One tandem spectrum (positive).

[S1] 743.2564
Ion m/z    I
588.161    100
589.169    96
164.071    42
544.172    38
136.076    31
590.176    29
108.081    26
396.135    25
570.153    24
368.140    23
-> Low-mass fragments fit 136.076 C8H10NO+, 108.081 C7H10N+. Often a marker: 136.076 (tyrosine immonium); isomers are possible. Energy setting: 27.5.

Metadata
Study organism: Perilla frutescens
Instrument: Q Exactive
Data set: Reference metabolome of Perilla frutescens, several tissues, redundant spectra removed
